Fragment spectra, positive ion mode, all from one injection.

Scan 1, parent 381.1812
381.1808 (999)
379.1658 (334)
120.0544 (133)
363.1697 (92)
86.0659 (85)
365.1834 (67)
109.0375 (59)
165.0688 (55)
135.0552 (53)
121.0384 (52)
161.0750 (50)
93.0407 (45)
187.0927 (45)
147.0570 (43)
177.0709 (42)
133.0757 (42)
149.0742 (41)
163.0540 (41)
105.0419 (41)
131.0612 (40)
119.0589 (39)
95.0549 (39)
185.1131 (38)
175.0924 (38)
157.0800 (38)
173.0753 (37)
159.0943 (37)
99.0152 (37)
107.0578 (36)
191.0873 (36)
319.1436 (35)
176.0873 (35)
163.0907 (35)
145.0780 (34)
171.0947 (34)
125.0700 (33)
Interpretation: Ion C22H25N2O4+, likely [M+H]+ of C22H24N2O4; structure open. Retention time: 3.0 min.

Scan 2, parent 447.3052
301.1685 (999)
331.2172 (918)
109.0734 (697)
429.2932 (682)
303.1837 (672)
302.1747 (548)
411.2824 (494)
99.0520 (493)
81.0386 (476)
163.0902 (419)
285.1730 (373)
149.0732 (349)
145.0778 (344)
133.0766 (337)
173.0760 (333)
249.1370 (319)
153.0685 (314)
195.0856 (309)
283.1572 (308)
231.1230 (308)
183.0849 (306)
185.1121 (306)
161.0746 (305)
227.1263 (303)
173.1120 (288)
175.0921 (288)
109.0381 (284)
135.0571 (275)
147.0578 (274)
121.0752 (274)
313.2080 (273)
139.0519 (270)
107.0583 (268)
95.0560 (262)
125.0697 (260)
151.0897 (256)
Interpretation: Losses from the precursor: H2O to 429.2932, 2 H2O to 411.2824. No confident formula. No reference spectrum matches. Retention time: 3.2 min.

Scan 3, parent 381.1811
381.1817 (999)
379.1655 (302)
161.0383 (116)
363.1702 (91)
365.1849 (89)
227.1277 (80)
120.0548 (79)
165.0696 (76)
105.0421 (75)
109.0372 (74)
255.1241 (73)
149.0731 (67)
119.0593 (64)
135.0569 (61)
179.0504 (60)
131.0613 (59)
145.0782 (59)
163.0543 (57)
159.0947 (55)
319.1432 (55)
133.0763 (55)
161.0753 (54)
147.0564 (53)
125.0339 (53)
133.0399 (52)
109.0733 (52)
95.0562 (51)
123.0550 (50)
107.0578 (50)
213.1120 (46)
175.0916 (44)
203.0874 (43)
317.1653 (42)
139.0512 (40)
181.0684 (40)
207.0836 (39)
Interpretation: Ion formula probably C22H25N2O4+. A better scan would help confirm this. Retention time: 3.1 min.

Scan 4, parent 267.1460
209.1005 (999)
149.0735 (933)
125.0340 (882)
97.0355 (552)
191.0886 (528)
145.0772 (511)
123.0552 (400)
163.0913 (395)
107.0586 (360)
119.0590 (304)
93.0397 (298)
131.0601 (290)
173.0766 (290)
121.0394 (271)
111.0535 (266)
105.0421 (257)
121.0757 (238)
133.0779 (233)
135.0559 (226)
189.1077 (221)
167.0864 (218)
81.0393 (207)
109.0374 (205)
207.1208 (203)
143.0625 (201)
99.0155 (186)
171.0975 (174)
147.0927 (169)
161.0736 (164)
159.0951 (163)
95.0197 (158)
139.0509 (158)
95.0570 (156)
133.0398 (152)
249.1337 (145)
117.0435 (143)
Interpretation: Losses from the precursor: H2O to 249.1337. By mass alone: 123.0552 C6H7N2O+, 121.0757 C7H9N2+, 121.0394 C6H5N2O+. No confident formula. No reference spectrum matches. Retention time: 3.2 min.

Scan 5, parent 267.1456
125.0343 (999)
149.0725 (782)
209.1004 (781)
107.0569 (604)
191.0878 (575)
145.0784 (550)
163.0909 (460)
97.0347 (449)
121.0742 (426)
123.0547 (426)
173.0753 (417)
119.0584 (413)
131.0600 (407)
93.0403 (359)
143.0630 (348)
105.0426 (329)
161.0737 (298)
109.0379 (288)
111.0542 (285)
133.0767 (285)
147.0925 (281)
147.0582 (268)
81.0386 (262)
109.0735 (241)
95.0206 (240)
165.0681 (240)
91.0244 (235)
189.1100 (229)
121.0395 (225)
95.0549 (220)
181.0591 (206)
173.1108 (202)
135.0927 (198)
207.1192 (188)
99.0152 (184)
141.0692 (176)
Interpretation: By mass alone: 125.0343 C5H5N2O2+. No confident formula. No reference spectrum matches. Retention time: 3.2 min.

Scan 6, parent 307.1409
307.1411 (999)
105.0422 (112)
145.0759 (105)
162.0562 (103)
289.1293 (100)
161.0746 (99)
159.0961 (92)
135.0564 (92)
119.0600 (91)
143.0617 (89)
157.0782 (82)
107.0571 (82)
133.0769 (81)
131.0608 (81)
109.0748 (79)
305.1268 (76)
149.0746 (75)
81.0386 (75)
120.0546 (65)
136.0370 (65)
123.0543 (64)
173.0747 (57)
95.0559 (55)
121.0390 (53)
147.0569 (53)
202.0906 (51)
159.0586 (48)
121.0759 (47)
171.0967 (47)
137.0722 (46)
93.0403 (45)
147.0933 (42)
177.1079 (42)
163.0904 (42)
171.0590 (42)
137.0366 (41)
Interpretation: Ion formula probably C14H19N4O4+. Retention time: 3.2 min.

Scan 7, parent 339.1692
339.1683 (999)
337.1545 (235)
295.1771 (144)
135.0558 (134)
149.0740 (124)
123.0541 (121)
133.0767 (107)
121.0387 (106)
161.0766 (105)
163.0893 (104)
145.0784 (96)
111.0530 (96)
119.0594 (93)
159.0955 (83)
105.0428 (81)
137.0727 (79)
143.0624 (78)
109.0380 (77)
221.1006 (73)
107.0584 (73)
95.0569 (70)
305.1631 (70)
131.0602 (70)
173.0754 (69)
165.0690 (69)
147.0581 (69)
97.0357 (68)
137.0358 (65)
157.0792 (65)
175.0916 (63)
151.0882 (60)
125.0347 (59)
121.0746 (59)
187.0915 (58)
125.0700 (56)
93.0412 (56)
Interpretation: By mass alone: 125.0347 C5H5N2O2+. No confident formula. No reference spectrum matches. Retention time: 3.2 min.

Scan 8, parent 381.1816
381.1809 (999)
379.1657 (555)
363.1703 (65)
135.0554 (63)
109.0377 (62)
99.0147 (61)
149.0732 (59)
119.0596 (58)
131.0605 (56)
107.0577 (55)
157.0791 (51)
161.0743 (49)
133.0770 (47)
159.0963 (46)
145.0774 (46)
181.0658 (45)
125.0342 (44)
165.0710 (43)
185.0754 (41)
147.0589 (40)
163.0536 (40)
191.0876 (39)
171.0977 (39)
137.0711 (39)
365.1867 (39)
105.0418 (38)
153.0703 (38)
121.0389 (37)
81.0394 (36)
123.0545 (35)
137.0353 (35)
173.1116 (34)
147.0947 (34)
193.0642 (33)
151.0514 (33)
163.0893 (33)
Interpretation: Ion C22H25N2O4+, likely [M+H]+ of C22H24N2O4; structure open. Retention time: 3.2 min.

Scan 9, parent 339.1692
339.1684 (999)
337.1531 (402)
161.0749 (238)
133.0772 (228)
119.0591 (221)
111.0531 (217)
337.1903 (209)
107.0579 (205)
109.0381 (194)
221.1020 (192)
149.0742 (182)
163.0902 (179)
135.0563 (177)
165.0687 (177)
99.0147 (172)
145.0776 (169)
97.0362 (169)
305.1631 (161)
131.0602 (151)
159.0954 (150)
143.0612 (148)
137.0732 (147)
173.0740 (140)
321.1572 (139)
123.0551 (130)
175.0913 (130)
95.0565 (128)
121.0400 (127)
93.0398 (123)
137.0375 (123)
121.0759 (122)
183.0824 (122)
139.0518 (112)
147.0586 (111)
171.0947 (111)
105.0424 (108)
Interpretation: Losses from the precursor: H2O to 321.1572. By mass alone: 123.0551 C6H7N2O+, 121.0759 C7H9N2+. No confident formula. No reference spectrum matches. Retention time: 3.2 min.

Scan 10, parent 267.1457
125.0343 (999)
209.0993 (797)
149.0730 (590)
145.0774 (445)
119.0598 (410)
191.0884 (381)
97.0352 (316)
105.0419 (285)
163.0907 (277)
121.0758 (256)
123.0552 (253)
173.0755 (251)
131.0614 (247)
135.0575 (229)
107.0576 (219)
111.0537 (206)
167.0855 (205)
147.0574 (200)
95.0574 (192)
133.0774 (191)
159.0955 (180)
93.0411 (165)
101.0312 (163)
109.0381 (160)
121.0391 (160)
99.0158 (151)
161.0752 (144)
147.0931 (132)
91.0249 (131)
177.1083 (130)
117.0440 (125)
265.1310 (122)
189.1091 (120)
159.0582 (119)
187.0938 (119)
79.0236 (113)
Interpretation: By mass alone: 125.0343 C5H5N2O2+, 123.0552 C6H7N2O+, 121.0758 C7H9N2+. No confident formula. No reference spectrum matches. Retention time: 3.1 min.

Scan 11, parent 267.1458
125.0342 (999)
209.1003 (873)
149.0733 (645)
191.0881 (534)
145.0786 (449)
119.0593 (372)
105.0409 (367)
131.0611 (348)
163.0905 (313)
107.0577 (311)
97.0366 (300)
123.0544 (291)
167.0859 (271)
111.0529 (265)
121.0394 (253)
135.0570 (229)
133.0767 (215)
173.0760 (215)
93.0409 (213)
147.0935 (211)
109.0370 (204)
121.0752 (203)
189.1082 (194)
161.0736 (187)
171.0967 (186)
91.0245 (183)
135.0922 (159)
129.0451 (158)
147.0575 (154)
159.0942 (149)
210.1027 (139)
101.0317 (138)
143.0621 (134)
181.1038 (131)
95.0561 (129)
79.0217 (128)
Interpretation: By mass alone: 129.0451 C8H5N2+, 125.0342 C5H5N2O2+. No confident formula. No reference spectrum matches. Retention time: 3.1 min.

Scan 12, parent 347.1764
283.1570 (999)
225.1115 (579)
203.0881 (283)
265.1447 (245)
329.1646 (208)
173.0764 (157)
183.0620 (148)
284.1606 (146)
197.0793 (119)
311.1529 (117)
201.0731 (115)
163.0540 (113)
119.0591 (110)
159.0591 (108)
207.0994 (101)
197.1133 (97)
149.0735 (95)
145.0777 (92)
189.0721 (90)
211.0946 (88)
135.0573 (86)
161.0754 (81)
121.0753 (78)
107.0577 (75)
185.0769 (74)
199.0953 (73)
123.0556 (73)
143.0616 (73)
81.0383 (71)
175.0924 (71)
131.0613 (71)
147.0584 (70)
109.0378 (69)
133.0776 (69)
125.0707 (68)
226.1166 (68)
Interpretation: Ion formula probably C22H23N2O2+. This ion alone may not settle the call. Retention time: 3.2 min.

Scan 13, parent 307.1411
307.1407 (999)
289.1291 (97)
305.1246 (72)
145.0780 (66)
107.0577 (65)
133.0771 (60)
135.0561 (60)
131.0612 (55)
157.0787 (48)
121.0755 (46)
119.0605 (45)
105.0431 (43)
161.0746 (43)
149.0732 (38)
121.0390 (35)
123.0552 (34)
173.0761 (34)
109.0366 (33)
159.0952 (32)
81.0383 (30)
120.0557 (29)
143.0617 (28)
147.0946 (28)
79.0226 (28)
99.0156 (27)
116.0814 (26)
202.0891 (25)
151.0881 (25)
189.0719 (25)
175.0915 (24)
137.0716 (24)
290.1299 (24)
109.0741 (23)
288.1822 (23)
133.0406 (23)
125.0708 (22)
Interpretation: Losses from the precursor: H2O to 289.1291. By mass alone: 125.0708 C6H9N2O+, 123.0552 C6H7N2O+, 120.0557 C6H6N3+, 119.0605 C7H7N2+, 116.0814 C4H10N3O+. No confident formula. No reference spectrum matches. Retention time: 3.1 min.

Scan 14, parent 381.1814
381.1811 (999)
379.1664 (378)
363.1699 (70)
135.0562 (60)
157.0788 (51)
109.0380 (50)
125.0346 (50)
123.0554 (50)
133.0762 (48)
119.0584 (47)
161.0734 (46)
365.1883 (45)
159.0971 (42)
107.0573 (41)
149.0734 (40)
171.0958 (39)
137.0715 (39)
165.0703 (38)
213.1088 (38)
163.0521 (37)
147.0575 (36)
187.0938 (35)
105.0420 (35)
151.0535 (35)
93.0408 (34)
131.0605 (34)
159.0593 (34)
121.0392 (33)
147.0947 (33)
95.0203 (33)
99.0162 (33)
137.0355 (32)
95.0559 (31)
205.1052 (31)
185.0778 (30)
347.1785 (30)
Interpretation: Ion C22H25N2O4+, likely [M+H]+ of C22H24N2O4; structure open. Retention time: 3.2 min.

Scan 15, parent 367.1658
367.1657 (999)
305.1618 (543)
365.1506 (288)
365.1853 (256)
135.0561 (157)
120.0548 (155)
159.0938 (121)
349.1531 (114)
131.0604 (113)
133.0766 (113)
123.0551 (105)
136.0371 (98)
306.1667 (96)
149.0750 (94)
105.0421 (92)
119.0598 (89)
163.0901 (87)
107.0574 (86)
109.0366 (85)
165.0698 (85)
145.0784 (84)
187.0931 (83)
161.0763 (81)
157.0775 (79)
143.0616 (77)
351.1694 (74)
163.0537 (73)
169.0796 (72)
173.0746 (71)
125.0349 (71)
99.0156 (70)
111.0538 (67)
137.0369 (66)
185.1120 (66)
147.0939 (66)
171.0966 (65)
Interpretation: Ion formula probably C21H23N2O4+. A better scan would help confirm this. Retention time: 3.0 min.

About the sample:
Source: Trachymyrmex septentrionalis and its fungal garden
Acquired on: impact HD
Extract: dichloromethane:methanol 2:1
Chamber: top
Material: fungus garden
Latitude and longitude as deposited: 34.70 N, 78.62 W
Title: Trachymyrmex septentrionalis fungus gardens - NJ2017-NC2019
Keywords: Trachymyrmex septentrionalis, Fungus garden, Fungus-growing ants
